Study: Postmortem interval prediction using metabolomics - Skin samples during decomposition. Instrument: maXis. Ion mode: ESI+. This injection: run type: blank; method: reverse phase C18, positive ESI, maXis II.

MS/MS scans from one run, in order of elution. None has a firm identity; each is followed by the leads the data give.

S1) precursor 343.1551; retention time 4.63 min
s (> 30 %): m/z 163.0751 [C10H11O2+]
m (10–30 %): m/z 164.0824	105.0349 [C7H5O+]
w (≤ 10 %): m/z 284.0205	283.0305	247.2382	233.0890	212.9568	191.9785	180.9933	165.0767	164.0528	162.9895	105.0110
Interpretation: Tentatively Di(propylene glycol) dibenzoate, CC(COCC(C)OC(=O)c1ccccc1)OC(=O)c1ccccc1 (C20H22O5, [M+H]+). This scan alone may not settle the call.
Ranked candidates for C20H22O5 [M+H]+: Di(propylene glycol) dibenzoate, CC(COCC(C)OC(=O)c1ccccc1)OC(=O)c1ccccc1 (50%); 2-(2-benzoyloxypropoxy)propyl benzoate, CC(COC(=O)c1ccccc1)OCC(C)OC(=O)c1ccccc1 (7%); 3-(3-benzoyloxypropoxy)propyl benzoate, O=C(OCCCOCCCOC(=O)c1ccccc1)c1ccccc1 (5%); none of these (38%)

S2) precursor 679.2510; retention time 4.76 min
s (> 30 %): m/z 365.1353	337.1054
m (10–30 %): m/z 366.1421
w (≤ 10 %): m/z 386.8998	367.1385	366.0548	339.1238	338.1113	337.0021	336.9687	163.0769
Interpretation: Ranked ion formulas (unconfirmed): C33H43O15+, score 0.09.

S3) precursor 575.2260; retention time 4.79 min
s (> 30 %): m/z 365.1367	337.1074	261.1099
m (10–30 %): m/z 366.1356	338.1056	233.0826 [C13H13O4+]
w (≤ 10 %): m/z 539.3053	405.1405	367.1436	357.2341	338.0403	326.1015	311.2393 [C22H31O+]	197.0525
Interpretation: Ion C31H36NaO9+, likely [M+Na]+ of C31H36O9; structure open.

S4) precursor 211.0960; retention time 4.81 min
s (> 30 %): m/z 149.0614 [C9H9O2+ (C2H6O2 lost)]	105.0383
w (≤ 10 %): m/z 197.0143	194.1212	169.1371	165.0721	150.0710	149.0290	148.9916	107.0490 [C7H7O+]	106.0289
Interpretation: Tentatively 2-(2-Hydroxyethoxy)ethyl benzoate, O=C(OCCOCCO)c1ccccc1 (C11H14O4, [M+H]+).
Ranked candidates for C11H14O4 [M+H]+: 2-(2-Hydroxyethoxy)ethyl benzoate, O=C(OCCOCCO)c1ccccc1 (65%); none of these (35%)

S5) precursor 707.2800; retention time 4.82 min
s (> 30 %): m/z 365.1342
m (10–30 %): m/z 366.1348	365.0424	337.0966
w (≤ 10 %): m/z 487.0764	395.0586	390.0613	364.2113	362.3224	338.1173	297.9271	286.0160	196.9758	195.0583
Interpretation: [2M+Na]+ of C20H22O5; a weak lead is Di(propylene glycol) dibenzoate, CC(COCC(C)OC(=O)c1ccccc1)OC(=O)c1ccccc1 or something close to it. This ion alone may not settle the call.

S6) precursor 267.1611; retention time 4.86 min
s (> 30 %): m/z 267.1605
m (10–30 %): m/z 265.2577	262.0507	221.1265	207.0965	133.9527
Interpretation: Tentative composition C15H23O4+. This scan alone may not settle the call.

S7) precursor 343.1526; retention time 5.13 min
s (> 30 %): m/z 163.0760 [C10H11O2+ from *CC(C)OC(=O)c1ccccc1]
m (10–30 %): m/z 164.0821	105.0337 [C7H5O+ benzoyl]
w (≤ 10 %): m/z 327.2223	313.2003	296.0970	283.0232	203.0467	165.0830	163.0313	163.0101	162.9880	107.0382	106.0358
Interpretation: [M+H]+ of C20H22O5, probably Di(propylene glycol) dibenzoate, CC(COCC(C)OC(=O)c1ccccc1)OC(=O)c1ccccc1. This scan alone may not settle the call.
Ranked candidates for C20H22O5 [M+H]+: Di(propylene glycol) dibenzoate, CC(COCC(C)OC(=O)c1ccccc1)OC(=O)c1ccccc1 (77%); 2-(2-benzoyloxypropoxy)propyl benzoate, CC(COC(=O)c1ccccc1)OCC(C)OC(=O)c1ccccc1 (4%); none of these (19%)

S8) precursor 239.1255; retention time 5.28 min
s (> 30 %): m/z 163.0770 [C10H11O2+ (C3H8O2 lost)]
m (10–30 %): m/z 109.1028 [C8H13+]	105.0231
w (≤ 10 %): m/z 239.1233	223.1307	211.1322 [C12H19O3+ (CO lost)]	203.0688	196.9989	163.0387	143.1056 [C8H15O2+ (C5H4O2 lost)]	95.0898
Interpretation: Ion C13H19O4+, likely [M+H]+ of C13H18O4; structure open. Class: Benzene and substituted derivatives. This scan alone may not settle the call.
Ranked candidates for C13H18O4 [M+H]+: 1-(2-hydroxypropoxy)propan-2-yl benzoate, CC(O)COCC(C)OC(=O)c1ccccc1 (29%); 3-(3-hydroxypropoxy)propyl benzoate, O=C(OCCCOCCCO)c1ccccc1 (10%); 2-(2-hydroxypropoxy)propyl benzoate, CC(O)COC(C)COC(=O)c1ccccc1 (5%); 1-(1-hydroxypropan-2-yloxy)propan-2-yl benzoate, CC(CO)OCC(C)OC(=O)c1ccccc1 (5%); 2-(1-hydroxypropan-2-yloxy)propyl benzoate, CC(CO)OC(C)COC(=O)c1ccccc1 (3%); none of these (48%)

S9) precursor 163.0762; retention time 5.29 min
s (> 30 %): m/z 163.0743 [C10H11O2+ precursor]	105.0327 [C7H5O+ (C3H6O lost)]
w (≤ 10 %): m/z 161.3650	88.8304
Interpretation: The ion is C10H11O2+. This scan alone may not settle the call.
Ranked candidates: Allyl benzoate, C=CCOC(=O)c1ccccc1 as [M+H]+ (34%); Benzoylacetone, CC(=O)CC(=O)c1ccccc1 as [M+H]+ (10%); 3-hydroxypropyl benzoate, O=C(OCCCO)c1ccccc1 as [M+H-H2O]+ (5%); none of these (51%)

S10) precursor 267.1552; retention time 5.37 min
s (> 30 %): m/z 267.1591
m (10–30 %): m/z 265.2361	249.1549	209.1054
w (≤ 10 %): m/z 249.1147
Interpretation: Tentative composition C15H23O4+. This scan alone may not settle the call.

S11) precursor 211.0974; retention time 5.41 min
s (> 30 %): m/z 149.0607 [C9H9O2+ from *CCOC(=O)c1ccccc1]
m (10–30 %): m/z 106.0406	105.0382
w (≤ 10 %): m/z 195.1318	190.1046	174.8376	171.0314	150.0634	143.9857
Interpretation: [M+H]+ of C11H14O4, probably 2-(2-Hydroxyethoxy)ethyl benzoate, O=C(OCCOCCO)c1ccccc1. Class: Benzene and substituted derivatives. This scan alone may not settle the call.
Ranked candidates for C11H14O4 [M+H]+: 2-(2-Hydroxyethoxy)ethyl benzoate, O=C(OCCOCCO)c1ccccc1 (76%); none of these (24%)

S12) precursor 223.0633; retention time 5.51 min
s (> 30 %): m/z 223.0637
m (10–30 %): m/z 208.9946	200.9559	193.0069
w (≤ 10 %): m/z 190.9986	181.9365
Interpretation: Tentative composition C9H19S3+.

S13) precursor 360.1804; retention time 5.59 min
s (> 30 %): m/z 163.0759 [C10H11O2+]
m (10–30 %): m/z 343.1647	301.1749	164.0588	105.0340 [C7H5O+]
w (≤ 10 %): m/z 339.2195	302.9576	247.2411	240.2031	234.0878	163.0223	106.0183	95.0234
Interpretation: [M+NH4]+ of C20H22O5; a weak lead is Di(propylene glycol) dibenzoate, CC(COCC(C)OC(=O)c1ccccc1)OC(=O)c1ccccc1 or something close to it. This scan alone may not settle the call.
Ranked candidates for C20H22O5 [M+NH4]+: Di(propylene glycol) dibenzoate, CC(COCC(C)OC(=O)c1ccccc1)OC(=O)c1ccccc1 (26%); 2-(2-benzoyloxypropoxy)propyl benzoate, CC(COC(=O)c1ccccc1)OCC(C)OC(=O)c1ccccc1 (9%); 2-(1-benzoyloxypropan-2-yloxy)propyl benzoate, CC(COC(=O)c1ccccc1)OC(C)COC(=O)c1ccccc1 (8%); 3-(3-benzoyloxypropoxy)propyl benzoate, O=C(OCCCOCCCOC(=O)c1ccccc1)c1ccccc1 (6%); none of these (51%)

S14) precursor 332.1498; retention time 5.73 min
s (> 30 %): m/z 149.0599 [C9H9O2+]
m (10–30 %): m/z 151.0969 [C6H15O4+]	150.0654	105.0297
w (≤ 10 %): m/z 328.9215	326.1076	316.0722	315.1233	280.2285	149.0171	148.9732	148.1713	119.9694	79.0546 [C6H7+]
Interpretation: The ion is C18H22NO5+. This scan alone may not settle the call.
Ranked candidates for C18H18O5 [M+NH4]+: Diethylene glycol dibenzoate, O=C(OCCOCCOC(=O)c1ccccc1)c1ccccc1 (30%); none of these (70%)

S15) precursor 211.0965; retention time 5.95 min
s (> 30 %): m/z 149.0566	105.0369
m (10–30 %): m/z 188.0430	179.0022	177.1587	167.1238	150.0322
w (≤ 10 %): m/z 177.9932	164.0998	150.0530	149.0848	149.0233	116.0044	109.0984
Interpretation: Tentative composition C11H15O4+. Much of the strong signal is not assigned to this ion.
